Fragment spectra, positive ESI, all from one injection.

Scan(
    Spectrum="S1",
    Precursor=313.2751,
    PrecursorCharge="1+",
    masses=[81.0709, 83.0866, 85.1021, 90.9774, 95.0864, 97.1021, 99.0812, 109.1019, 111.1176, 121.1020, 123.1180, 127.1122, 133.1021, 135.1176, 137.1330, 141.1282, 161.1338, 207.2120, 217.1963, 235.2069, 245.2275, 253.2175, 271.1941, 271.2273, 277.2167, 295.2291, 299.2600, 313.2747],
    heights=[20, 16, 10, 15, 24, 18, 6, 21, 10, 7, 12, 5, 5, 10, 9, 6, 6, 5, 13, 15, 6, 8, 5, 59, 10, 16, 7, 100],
    assignment=["C6H9+", "C6H11+", "C6H13+", "", "C7H11+", "C7H13+", "C6H11O+", "C8H13+", "C8H15+", "C9H13+ (C10H24O3 lost)", "C9H15+ (C10H22O3 lost)", "C8H15O+ (C11H22O2 lost)", "C10H13+ (C9H24O3 lost)", "C10H15+ (C9H22O3 lost)", "C10H17+ (C9H20O3 lost)", "C9H17O+ (C10H20O2 lost)", "C12H17+ (C7H20O3 lost)", "C15H27+ (C4H10O3 lost)", "C16H25+ (C3H12O3 lost)", "C16H27O+ (C3H10O2 lost)", "C18H29+ (CH8O3 lost)", "C16H29O2+ (C3H8O lost)", "", "", "", "", "C18H35O3+ (CH2 lost)", "C19H37O3+ (precursor)"]
)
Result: Ion formula C19H37O3+; adduct and structure open. May be an in-source fragment. Retention time: 15.1 min. Energy setting: 25.

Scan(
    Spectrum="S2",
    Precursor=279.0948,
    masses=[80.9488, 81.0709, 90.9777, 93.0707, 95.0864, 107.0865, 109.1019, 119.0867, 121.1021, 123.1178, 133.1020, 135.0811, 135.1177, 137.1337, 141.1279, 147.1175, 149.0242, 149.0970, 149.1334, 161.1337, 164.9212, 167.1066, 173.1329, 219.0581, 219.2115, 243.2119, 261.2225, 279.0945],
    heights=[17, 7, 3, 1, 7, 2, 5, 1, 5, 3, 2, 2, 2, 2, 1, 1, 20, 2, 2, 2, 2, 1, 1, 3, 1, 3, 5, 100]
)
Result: Tentative composition C18H16OP+. A better scan would help confirm this. The spectrum may be mixed. Retention time: 15.1 min. Energy setting: 25.

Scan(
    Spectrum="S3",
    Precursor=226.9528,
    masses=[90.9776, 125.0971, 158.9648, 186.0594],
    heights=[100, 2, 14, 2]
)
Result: Likely salt cluster ion: C3HO4F3Na3+. Retention time: 15.1 min. Energy setting: 25.

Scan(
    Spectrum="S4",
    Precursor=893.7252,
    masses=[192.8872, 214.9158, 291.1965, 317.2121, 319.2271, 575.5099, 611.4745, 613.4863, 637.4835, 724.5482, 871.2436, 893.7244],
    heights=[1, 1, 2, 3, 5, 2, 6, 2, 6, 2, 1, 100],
    assignment=["", "", "C16H28NaO3+", "C18H30NaO3+", "C18H32NaO3+", "C37H67O4+", "C39H63O5+", "", "C39H66NaO5+", "", "", "C55H98NaO7+ (precursor)"]
)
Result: Tentative composition C55H98NaO7+. Retention time: 15.1 min. Energy setting: 25.

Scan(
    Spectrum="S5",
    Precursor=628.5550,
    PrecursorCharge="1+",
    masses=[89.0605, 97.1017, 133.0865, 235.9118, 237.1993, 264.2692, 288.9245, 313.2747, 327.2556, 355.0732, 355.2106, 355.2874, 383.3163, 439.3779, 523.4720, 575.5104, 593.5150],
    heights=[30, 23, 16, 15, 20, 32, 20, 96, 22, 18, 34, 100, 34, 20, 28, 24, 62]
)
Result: Low-mass fragments fit 97.1017 C7H13+, 89.0605 C4H9O2+. Often a marker: 89.0605 (polyethylene glycol unit); isomers are possible. Retention time: 15.1 min. Energy setting: 25.

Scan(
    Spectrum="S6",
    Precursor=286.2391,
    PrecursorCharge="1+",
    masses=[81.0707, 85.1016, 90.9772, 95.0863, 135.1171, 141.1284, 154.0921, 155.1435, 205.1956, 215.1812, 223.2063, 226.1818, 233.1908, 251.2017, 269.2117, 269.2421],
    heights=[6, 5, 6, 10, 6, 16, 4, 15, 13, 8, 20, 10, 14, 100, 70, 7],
    assignment=["C6H9+", "C6H13+", "", "C7H11+ (C9H21NO3 lost)", "C10H15+ (C6H17NO3 lost)", "C9H17O+ (C7H15NO2 lost)", "", "C10H19O+ (C6H13NO2 lost)", "", "C16H23+ (H9NO3 lost)", "", "C13H24NO2+ (C3H8O lost)", "", "C16H27O2+ (H2O + NH3 lost)", "", ""]
)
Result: C16H32NO3+; most likely C16H28O3 as [M+NH4]+. No structure assigned. Retention time: 15.1 min. Energy setting: 25.

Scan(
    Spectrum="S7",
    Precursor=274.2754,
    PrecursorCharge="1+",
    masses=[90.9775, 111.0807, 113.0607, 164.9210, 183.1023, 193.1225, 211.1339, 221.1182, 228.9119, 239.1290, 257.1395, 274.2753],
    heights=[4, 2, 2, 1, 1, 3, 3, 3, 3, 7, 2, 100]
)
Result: Tentative composition C16H36NO2+. Retention time: 15.1 min. Energy setting: 25.

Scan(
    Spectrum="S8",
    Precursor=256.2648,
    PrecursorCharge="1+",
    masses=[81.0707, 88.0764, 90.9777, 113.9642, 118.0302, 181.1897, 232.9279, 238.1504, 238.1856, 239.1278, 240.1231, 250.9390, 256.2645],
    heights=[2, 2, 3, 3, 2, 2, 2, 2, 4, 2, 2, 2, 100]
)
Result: Tentative composition C16H34NO+. A better scan would help confirm this. Retention time: 15.1 min. Energy setting: 25.

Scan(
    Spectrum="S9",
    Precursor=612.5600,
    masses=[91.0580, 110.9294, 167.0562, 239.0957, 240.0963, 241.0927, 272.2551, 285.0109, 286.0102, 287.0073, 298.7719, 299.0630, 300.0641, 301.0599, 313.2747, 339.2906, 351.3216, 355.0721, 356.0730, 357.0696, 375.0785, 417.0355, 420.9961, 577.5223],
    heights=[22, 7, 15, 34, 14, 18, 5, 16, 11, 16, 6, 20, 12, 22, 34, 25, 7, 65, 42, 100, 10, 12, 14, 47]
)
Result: Ion formula C37H74NO5+; adduct and structure open. Much of the strong signal is not assigned to this ion. The spectrum may be mixed. Retention time: 15.1 min. Energy setting: 25.

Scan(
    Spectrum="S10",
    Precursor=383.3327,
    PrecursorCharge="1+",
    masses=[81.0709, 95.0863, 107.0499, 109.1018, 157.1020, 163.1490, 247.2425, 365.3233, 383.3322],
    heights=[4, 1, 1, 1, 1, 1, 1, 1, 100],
    assignment=["C6H9+", "C7H11+", "C7H7O+", "C8H13+", "C12H13+", "C12H19+", "", "C27H41+ (H2O lost)", "C27H43O+ (precursor)"]
)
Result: Tentatively 3,5-cholestadien-7-one, CC(C)CCCC(C)C1CCC2C3C(=O)C=C4C=CCCC4(C)C3CCC12C (C27H42O, [M+H]+). Retention time: 15.1 min. Energy setting: 25.
Possible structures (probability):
  3,5-cholestadien-7-one, CC(C)CCCC(C)C1CCC2C3C(=O)C=C4C=CCCC4(C)C3CCC12C as [M+H]+, p=0.51
  CC(C)CCCC(C)C1CCC2C3=CC=C4CC(=O)CCC4(C)C3CCC21C as [M+H]+, p=0.13
  7-Oxocholesterol, CC(C)CCCC(C)C1CCC2C3C(=O)C=C4CC(O)CCC4(C)C3CCC12C as [M+H-H2O]+, p=0.04
  CC(C)CCCC(C)C1CCC2C3C(C=O)=C4C=CCCC4(C)C3CCC12C as [M+H]+, p=0.04
  something else, p=0.28

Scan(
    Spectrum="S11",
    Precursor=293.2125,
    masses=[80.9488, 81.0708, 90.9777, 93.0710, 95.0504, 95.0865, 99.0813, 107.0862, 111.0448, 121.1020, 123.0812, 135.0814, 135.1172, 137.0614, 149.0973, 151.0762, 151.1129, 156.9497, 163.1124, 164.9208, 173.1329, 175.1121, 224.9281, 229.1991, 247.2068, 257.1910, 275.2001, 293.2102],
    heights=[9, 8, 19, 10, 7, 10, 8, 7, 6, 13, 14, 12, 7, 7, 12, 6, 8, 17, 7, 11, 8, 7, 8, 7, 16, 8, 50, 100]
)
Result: Mass differences fit CH2O2 to 247.2068. Low-mass fragments fit 151.1129 C10H15O+, 149.0973 C10H13O+, 137.0614 C8H9O2+, 135.0814 C9H11O+, 123.0812 C8H11O+, 121.1020 C9H13+, 111.0448 C6H7O2+, 107.0862 C8H11+, 99.0813 C6H11O+, 95.0865 C7H11+, 95.0504 C6H7O+, 93.0710 C7H9+, 81.0708 C6H9+. Retention time: 15.1 min. Energy setting: 25.

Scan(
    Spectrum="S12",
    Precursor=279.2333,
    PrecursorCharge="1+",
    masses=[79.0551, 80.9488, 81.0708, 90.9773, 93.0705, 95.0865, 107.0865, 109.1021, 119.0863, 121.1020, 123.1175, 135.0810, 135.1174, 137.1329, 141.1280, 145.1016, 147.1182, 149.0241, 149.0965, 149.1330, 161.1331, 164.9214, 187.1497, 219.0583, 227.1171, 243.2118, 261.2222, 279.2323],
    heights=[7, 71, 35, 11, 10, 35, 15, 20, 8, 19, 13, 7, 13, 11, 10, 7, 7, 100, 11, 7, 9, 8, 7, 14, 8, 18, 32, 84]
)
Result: Ion formula C18H31O2+; adduct and structure open. The spectrum may be mixed. Retention time: 15.1 min. Energy setting: 25.

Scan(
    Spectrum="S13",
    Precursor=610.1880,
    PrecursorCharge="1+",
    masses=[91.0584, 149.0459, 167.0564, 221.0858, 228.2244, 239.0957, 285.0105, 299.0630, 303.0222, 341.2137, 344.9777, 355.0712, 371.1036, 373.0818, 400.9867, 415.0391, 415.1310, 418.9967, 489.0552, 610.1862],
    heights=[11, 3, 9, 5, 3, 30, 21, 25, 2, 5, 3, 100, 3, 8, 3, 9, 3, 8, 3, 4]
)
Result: Likely siloxane background ion. Retention time: 15.1 min. Energy setting: 25.

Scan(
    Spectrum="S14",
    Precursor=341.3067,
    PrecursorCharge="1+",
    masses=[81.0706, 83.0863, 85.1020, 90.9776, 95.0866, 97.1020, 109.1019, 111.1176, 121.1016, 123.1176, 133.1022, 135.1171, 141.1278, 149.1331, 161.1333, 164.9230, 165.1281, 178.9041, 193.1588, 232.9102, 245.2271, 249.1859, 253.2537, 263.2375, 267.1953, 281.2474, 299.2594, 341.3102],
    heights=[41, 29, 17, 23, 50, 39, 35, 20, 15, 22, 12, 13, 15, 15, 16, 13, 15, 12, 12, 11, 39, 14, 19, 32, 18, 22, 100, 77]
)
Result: Ranked ion formulas (unconfirmed): C21H41O3+ (score 0.85, explains 72%). If C21H41O3+: peaks explained: 299.2594 C18H35O3+, 253.2537 C17H33O+, 165.1281 C11H17O+, 161.1333 C12H17+, 149.1331 C11H17+, 141.1278 C9H17O+, 135.1171 C10H15+, 133.1022 C10H13+, 123.1176 C9H15+, 121.1016 C9H13+, 111.1176 C8H15+, 109.1019 C8H13+, 97.1020 C7H13+, 95.0866 C7H11+, 85.1020 C6H13+, 83.0863 C6H11+, 81.0706 C6H9+. Retention time: 15.1 min. Energy setting: 25.

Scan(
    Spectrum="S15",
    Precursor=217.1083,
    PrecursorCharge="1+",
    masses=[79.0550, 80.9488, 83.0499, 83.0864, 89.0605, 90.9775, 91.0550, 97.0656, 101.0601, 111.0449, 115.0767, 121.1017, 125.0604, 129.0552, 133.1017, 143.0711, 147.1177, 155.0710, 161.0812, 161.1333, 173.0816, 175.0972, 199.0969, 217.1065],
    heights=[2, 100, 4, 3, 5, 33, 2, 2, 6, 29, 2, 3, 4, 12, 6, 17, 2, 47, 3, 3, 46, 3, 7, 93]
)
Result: Low-mass fragments fit 111.0449 C6H7O2+. The spectrum may be mixed. Retention time: 15.1 min. Energy setting: 25.

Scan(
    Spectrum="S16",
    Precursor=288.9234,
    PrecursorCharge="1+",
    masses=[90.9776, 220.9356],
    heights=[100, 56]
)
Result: Likely inorganic or metal-containing ion. Retention time: 15.1 min. Energy setting: 25.

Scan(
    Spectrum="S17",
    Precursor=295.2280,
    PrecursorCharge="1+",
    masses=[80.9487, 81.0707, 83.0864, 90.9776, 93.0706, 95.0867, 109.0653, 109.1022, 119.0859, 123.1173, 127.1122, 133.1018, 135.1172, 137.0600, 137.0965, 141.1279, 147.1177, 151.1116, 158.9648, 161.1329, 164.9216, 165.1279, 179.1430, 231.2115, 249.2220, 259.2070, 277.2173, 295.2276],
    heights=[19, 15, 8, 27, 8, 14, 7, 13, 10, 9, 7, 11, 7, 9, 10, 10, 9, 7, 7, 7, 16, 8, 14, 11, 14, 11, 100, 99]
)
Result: Ion formula C18H31O3+; adduct and structure open. Retention time: 15.2 min. Energy setting: 25.

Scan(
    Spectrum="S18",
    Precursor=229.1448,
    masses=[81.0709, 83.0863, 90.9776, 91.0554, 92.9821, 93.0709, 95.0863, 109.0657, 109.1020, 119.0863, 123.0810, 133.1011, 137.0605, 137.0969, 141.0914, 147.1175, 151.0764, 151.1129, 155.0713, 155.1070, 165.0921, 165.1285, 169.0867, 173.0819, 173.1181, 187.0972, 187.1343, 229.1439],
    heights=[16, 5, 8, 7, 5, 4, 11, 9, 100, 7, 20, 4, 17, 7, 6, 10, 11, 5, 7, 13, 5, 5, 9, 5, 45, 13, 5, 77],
    assignment=["C6H9+ (C6H12O4 lost)", "C6H11+ (C6H10O4 lost)", "", "C7H7+ (C5H14O4 lost)", "", "C7H9+ (C5H12O4 lost)", "C7H11+ (C5H10O4 lost)", "C7H9O+ (C5H12O3 lost)", "C8H13+ (C4H8O4 lost)", "C9H11+ (C3H10O4 lost)", "C8H11O+ (C4H10O3 lost)", "", "", "C9H13O+ (C3H8O3 lost)", "C8H13O2+ (C4H8O2 lost)", "C11H15+ (CH6O4 lost)", "C9H11O2+ (C3H10O2 lost)", "C10H15O+ (C2H6O3 lost)", "C8H11O3+ (C4H10O lost)", "C9H15O2+ (C3H6O2 lost)", "C10H13O2+ (C2H8O2 lost)", "C11H17O+ (CH2O2 + H2O lost)", "C9H13O3+ (C3H8O lost)", "C8H13O4+ (C4H8 lost)", "C9H17O3+ (C3H4O lost)", "C9H15O4+ (C3H6 lost)", "C10H19O3+ (C2H2O lost)", "C12H21O4+ (precursor)"]
)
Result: C12H21O4+; most likely C12H20O4 as [M+H]+. No structure assigned. Retention time: 15.1 min. Energy setting: 25.

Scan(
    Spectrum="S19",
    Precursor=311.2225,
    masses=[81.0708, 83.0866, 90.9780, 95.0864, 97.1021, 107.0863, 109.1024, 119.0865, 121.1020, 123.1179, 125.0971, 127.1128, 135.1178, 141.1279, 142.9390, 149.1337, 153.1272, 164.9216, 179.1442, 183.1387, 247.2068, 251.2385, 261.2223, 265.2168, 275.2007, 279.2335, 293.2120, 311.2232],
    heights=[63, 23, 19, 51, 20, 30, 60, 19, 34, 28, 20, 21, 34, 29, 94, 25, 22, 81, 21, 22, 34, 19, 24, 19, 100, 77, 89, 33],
    assignment=["C6H9+", "C6H11+", "", "C7H11+", "C7H13+", "C8H11+", "C8H13+", "C9H11+ (C9H20O4 lost)", "C9H13+ (C9H18O4 lost)", "C9H15+ (C9H16O4 lost)", "C8H13O+ (C10H18O3 lost)", "C8H15O+ (C10H16O3 lost)", "C10H15+ (C8H16O4 lost)", "C9H17O+ (C9H14O3 lost)", "", "C11H17+ (C7H14O4 lost)", "", "", "C12H19O+ (C6H12O3 lost)", "C11H19O2+ (C7H12O2 lost)", "C17H27O+ (CH2O2 + H2O lost)", "", "", "", "", "", "", "C18H31O4+ (precursor)"]
)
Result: Ion formula C18H31O4+; adduct and structure open. The spectrum may be mixed. Retention time: 15.2 min. Energy setting: 25.

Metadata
Source: Mus musculus
Instrument: Thermo Q Exactive Plus Orbitrap
Material: liver
Method: positive mode, reversed phase C18
Genotype: LBP overexpression knock-in (LBP KI/KI)
Time: 16 weeks
Treatment: high-fat diet
Run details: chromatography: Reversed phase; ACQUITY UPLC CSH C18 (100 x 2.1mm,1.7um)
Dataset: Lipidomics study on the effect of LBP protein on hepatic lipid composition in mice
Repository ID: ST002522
